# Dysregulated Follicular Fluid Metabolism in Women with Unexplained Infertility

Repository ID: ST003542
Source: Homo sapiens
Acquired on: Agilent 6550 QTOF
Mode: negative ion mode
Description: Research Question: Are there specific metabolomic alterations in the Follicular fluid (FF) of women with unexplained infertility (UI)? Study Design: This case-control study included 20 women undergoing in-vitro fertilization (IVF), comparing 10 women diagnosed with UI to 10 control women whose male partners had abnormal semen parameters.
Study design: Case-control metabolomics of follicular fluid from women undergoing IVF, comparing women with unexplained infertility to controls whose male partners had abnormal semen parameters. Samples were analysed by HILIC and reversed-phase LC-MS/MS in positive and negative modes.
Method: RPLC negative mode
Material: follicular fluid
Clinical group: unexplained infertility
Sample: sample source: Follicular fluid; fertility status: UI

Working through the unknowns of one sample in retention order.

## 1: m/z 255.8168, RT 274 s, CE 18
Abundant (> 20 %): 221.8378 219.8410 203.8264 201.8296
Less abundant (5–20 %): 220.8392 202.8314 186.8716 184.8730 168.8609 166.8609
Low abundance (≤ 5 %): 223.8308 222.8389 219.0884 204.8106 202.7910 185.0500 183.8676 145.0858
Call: Reads as inorganic or metal-containing ion. Estimated probability 0.80.

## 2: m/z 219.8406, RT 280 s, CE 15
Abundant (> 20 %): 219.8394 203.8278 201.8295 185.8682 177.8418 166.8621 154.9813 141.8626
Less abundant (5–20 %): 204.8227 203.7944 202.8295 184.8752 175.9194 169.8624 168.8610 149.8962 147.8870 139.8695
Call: Reads as inorganic or metal-containing ion. Estimated probability 0.80.

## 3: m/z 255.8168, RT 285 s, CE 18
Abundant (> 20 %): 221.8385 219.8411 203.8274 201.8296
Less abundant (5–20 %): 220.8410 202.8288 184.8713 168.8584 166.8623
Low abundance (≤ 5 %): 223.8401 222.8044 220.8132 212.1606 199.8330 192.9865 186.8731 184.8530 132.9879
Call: Reads as inorganic or metal-containing ion. Estimated probability 0.80.

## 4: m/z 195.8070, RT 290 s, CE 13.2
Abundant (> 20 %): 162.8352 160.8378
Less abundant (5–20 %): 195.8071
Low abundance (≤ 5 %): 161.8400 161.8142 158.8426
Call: Reads as inorganic or metal-containing ion. Estimated probability 0.80.

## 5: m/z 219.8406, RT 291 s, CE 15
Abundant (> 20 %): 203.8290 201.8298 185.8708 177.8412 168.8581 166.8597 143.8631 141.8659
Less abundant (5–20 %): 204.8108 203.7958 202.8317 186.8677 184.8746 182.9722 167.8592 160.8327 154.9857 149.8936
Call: Precursor loses H2O to 201.8298. Formula: undetermined. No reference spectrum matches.

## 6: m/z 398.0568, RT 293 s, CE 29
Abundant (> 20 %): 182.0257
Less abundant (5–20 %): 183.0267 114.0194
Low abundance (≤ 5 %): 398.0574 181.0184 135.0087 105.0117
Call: Formula: undetermined. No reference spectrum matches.

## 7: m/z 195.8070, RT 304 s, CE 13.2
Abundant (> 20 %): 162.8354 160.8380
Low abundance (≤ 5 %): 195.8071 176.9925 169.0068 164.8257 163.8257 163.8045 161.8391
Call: Reads as inorganic or metal-containing ion. Estimated probability 0.80.

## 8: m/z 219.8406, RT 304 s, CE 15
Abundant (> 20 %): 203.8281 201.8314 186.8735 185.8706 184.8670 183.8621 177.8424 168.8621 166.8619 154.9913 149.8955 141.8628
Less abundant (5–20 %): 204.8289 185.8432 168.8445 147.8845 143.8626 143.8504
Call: Reads as inorganic or metal-containing ion. Estimated probability 0.80.

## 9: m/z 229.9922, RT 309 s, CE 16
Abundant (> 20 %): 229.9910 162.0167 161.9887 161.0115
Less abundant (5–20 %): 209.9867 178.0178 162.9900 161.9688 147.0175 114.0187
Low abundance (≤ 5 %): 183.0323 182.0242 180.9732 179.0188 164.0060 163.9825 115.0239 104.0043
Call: Precursor loses HF to 209.9867. Formula: undetermined. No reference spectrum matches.

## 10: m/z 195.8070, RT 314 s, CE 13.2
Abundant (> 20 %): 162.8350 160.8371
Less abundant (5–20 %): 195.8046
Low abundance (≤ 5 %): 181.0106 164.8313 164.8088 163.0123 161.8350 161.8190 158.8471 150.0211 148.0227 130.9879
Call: Reads as inorganic or metal-containing ion. Estimated probability 0.80.

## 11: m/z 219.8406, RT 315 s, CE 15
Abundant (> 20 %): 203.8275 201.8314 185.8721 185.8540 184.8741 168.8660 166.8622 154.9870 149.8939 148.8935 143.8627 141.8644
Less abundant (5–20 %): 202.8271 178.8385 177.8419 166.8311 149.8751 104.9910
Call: Reads as inorganic or metal-containing ion. Estimated probability 0.80.

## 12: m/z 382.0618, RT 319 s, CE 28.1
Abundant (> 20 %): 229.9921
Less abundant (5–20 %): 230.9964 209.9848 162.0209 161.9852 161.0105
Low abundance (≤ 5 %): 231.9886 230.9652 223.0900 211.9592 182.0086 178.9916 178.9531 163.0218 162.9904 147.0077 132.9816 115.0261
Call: Formula: undetermined. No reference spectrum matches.

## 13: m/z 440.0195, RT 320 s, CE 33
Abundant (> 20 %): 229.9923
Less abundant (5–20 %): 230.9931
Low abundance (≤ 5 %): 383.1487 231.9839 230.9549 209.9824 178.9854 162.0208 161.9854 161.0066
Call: Formula candidates: C16H14N3O8S2- (score 0.62, explains 95%). If right, neutral C16H15N3O8S2, [M-H]-. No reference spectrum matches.

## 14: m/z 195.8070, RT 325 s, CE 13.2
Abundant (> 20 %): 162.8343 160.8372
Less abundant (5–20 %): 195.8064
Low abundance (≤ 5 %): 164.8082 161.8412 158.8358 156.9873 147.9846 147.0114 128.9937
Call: Reads as inorganic or metal-containing ion. Estimated probability 0.80.

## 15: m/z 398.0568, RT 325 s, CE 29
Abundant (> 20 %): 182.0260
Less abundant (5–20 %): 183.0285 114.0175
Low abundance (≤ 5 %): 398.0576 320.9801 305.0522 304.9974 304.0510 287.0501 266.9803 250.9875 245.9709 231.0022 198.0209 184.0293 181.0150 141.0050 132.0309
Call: Formula: undetermined. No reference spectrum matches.

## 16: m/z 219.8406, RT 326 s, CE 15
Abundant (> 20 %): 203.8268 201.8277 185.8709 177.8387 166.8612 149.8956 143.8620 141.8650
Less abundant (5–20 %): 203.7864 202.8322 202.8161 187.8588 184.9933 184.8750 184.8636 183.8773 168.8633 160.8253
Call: Reads as inorganic or metal-containing ion. Estimated probability 0.80.

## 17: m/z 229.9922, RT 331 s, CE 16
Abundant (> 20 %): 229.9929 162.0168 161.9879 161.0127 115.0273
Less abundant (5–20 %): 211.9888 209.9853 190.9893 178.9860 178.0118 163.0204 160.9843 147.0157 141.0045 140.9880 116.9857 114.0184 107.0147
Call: Precursor loses HF to 209.9853. Formula: undetermined. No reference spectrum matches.

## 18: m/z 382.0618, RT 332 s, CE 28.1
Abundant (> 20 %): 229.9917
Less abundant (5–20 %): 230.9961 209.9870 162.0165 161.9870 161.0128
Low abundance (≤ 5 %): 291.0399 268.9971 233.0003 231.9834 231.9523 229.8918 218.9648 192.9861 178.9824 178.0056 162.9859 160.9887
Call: Formula: undetermined. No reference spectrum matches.

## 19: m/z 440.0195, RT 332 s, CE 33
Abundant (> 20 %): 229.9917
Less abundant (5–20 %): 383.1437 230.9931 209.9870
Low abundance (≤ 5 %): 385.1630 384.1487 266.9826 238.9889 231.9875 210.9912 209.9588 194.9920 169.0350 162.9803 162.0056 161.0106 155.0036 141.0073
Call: Formula candidates: C16H14N3O8S2- (score 0.65, explains 83%). If right, neutral C16H15N3O8S2, [M-H]-. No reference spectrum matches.

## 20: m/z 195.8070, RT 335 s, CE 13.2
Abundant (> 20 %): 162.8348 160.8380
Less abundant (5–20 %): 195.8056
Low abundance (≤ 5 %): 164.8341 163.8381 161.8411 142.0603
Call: Reads as inorganic or metal-containing ion. Estimated probability 0.80.

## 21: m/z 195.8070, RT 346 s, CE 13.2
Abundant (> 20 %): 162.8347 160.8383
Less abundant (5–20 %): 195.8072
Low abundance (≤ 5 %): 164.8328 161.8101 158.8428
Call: Reads as inorganic or metal-containing ion. Estimated probability 0.80.

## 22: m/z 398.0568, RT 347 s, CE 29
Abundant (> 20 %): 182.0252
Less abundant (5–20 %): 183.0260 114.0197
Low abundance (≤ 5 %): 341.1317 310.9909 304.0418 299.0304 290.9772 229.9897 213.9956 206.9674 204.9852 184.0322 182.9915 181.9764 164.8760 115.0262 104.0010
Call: Formula: undetermined. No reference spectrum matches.

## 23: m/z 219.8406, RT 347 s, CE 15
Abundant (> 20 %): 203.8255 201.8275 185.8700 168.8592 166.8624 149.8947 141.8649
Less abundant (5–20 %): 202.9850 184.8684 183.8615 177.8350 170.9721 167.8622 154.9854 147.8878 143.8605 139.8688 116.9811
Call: Reads as inorganic or metal-containing ion. Estimated probability 0.80.

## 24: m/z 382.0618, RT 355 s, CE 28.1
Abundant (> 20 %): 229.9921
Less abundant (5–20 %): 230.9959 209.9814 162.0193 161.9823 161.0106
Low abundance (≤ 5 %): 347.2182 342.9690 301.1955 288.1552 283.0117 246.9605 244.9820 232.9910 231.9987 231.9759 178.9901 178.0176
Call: Formula candidates: C11H17N3O10P- (score 0.10, explains 82%). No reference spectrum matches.

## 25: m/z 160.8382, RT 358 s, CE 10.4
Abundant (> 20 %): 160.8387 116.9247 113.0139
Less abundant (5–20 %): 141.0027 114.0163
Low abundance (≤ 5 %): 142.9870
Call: Reads as inorganic or metal-containing ion. A better scan would help confirm this. Estimated probability 0.78.
